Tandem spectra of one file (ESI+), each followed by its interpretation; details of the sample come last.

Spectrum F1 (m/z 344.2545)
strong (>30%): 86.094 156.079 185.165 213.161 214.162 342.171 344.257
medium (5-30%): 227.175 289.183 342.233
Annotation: No annotation. RT 2.9 min.

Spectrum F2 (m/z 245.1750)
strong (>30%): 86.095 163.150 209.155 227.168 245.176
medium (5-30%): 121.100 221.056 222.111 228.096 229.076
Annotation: No confident match or formula. RT 2.9 min.

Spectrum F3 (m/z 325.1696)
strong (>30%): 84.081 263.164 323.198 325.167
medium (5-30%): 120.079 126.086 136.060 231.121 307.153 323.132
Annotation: Low-mass fragments fit 84.081 C5H10N+. RT 3.0 min.

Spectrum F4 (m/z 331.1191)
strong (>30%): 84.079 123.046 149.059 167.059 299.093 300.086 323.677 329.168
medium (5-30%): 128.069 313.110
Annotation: Not annotated. RT 3.0 min.

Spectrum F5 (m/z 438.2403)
strong (>30%): 147.044 [C9H7O2+ coumaroyl acylium] 438.240 [C25H32N3O4+ (precursor)]
medium (5-30%): 86.096 [C5H12N+] 204.103 275.175 [C16H23N2O2+ loss of C9H9NO2] 292.202 [C16H26N3O2+ loss of C9H6O2] 436.225
weak (<5%): 119.049 [C8H7O+ (*C=Cc1ccc(O)cc1)] 203.119 436.273
Annotation: [M+H]+ of C25H31N3O4, probably Dicoumaroyl Spermidine, O=C(C=Cc1ccc(O)cc1)NCCCCNCCCNC(=O)C=Cc1ccc(O)cc1. (p = 0.73). RT 3.0 min.
Chance of each structure for C25H31N3O4 [M+H]+: Dicoumaroyl Spermidine, O=C(C=Cc1ccc(O)cc1)NCCCCNCCCNC(=O)C=Cc1ccc(O)cc1, p=0.73 | O=C1CC(c2ccc(O)cc2)NCCCN(C(=O)C=Cc2ccc(O)cc2)CCCCN1, p=0.07 | none of these, p=0.20

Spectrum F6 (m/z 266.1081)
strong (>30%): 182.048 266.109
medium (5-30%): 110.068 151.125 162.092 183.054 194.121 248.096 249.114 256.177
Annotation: Mass differences fit H2O to 248.096. RT 3.0 min.

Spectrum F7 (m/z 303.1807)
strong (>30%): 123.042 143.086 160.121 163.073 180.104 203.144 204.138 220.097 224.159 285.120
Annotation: Best ion formula, uncertain: C15H27O6+. A better scan would help confirm this. Much of the strong signal is not assigned to this ion. RT 3.0 min.

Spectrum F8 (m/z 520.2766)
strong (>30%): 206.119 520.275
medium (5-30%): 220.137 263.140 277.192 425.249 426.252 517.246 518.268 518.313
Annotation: No confident match or formula. RT 3.0 min.

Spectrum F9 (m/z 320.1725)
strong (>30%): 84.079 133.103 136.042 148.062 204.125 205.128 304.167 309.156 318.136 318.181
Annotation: Unassigned. RT 3.0 min.

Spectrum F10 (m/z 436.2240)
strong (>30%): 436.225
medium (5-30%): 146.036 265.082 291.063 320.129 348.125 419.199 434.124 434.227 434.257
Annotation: Best ion formula, uncertain: C25H30N3O4+. RT 3.1 min.

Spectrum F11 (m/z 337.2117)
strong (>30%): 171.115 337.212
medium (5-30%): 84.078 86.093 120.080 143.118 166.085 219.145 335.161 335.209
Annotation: Low-mass fragments fit 143.118 C7H15N2O+, 120.080 C8H10N+. RT 3.1 min.

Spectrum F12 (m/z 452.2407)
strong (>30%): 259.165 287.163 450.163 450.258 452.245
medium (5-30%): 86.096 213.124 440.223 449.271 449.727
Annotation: Low-mass fragments fit 86.096 C5H12N+. RT 3.1 min.

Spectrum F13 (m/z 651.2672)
strong (>30%): 303.136 [C19H17N3O+•] 321.147 [C21H21O3+]
medium (5-30%): 243.115 261.127 [C19H17O+] 322.151 589.267 [C32H37N4O7+ loss of CH2O3] 607.275 [C32H39N4O8+ loss of CO2] 648.391 649.277 651.265 [C33H39N4O10+ (precursor)]
Annotation: Best ion formula, uncertain: C33H39N4O10+. (p = 0.64). RT 3.1 min.

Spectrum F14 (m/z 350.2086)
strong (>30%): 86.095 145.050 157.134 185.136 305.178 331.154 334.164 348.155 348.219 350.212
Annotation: Low-mass fragments fit 157.134 C8H17N2O+. RT 3.1 min.

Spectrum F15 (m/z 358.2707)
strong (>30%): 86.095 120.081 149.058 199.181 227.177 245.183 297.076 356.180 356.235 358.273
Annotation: Composition C18H36N3O4+; not identified further. A better scan would help confirm this. RT 3.1 min.

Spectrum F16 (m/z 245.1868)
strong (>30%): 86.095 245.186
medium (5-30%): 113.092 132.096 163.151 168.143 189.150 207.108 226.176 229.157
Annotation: C12H25N2O3+; most likely C12H24N2O3 as [M+H]+. No structure assigned. Much of the strong signal is not assigned to this ion. RT 3.1 min.

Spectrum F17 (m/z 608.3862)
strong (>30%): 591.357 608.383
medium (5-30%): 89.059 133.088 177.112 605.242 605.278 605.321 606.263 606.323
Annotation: Best ion formula, uncertain: C26H58NO14+. RT 3.1 min.

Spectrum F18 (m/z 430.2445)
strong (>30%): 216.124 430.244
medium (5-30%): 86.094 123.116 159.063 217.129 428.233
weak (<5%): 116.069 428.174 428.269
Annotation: Composition C21H36NO8+; not identified further. A better scan would help confirm this. RT 3.1 min.

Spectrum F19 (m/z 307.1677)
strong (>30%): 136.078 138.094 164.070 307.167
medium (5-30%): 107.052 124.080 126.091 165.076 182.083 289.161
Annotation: Best ion formula, uncertain: C16H23N2O4+. A better scan would help confirm this. RT 3.1 min.

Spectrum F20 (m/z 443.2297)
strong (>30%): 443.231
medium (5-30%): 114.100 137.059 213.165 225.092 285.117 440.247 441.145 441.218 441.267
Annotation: Not annotated. RT 3.1 min.

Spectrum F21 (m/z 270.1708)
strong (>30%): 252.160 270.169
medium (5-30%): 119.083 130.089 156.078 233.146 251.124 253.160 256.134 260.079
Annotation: Best ion formula, uncertain: C14H24NO4+. RT 3.2 min.

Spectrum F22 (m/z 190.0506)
strong (>30%): 190.051 [C10H8NO3+ (precursor)]
medium (5-30%): 144.044 [C9H6NO+ loss of CH2O2] 162.055 [C9H8NO2+ loss of CO] 172.040
weak (<5%): 96.887 116.050 [C8H6N+ loss of C2H2O3] 145.035 153.117 163.063 173.046
Annotation: C10H8NO3+; most likely C10H7NO3 as [M+H]+. No structure assigned. A better scan would help confirm this. (p = 0.92). RT 3.2 min.
Chance of each structure for C10H7NO3 [M+H]+: Kynurenic acid, O=C(O)c1cc(=O)c2ccccc2[nH]1, p=0.28 | 8-hydroxy-2-quinolinecarboxylic acid, O=C(O)c1ccc2cccc(O)c2n1, p=0.08 | none of these, p=0.64

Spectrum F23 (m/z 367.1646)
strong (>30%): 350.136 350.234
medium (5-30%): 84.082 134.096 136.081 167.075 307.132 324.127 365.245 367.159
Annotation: Best ion formula, uncertain: C19H24N2NaO4+. This ion alone may not settle the call. RT 3.2 min.

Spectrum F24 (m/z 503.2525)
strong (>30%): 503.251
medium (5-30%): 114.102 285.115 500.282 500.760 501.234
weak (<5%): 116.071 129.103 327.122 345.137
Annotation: Low-mass fragments fit 129.103 C6H13N2O+. RT 3.2 min.

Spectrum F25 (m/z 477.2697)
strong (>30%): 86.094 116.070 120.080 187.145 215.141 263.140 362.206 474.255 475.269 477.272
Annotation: Best ion formula, uncertain: C24H37N4O6+. A better scan would help confirm this. RT 3.2 min.

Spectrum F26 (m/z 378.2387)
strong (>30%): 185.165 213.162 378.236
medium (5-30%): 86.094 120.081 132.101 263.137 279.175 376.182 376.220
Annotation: Low-mass fragments fit 120.081 C8H10N+. RT 3.2 min.

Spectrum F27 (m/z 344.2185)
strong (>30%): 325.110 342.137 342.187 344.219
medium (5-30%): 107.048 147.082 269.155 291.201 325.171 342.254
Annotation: Unknown. RT 3.2 min.

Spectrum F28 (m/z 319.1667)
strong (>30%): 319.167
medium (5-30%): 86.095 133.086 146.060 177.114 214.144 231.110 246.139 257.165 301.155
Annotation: Mass differences fit H2O to 301.155. Tentative formulas, best first: C17H23N2O4+, score 0.80. If right, neutral C17H22N2O4, [M+H]+. Under C17H23N2O4+: fragment formulas: 301.155 C17H21N2O3+, 257.165 C16H21N2O+, 214.144 C11H20NO3+, 146.060 C9H8NO+. RT 3.2 min.

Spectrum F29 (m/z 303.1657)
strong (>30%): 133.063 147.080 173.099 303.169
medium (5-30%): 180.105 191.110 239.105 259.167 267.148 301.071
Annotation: Unknown. RT 3.2 min.

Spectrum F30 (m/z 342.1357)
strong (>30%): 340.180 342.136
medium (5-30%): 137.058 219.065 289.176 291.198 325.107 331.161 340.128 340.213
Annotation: Mass differences fit NH3 to 325.107. RT 3.2 min.

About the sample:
Organism or sample type: Mus musculus
Instrument: maXis
Strain: C57Bl/6
Health: no IgA
Genotype: Iga knockout
Time: 6 months
Method: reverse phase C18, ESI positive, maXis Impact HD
Material: feces
Treatment: normal chow diet
Extract: ethanol-water (9:1)
Antibiotics: none
Dataset: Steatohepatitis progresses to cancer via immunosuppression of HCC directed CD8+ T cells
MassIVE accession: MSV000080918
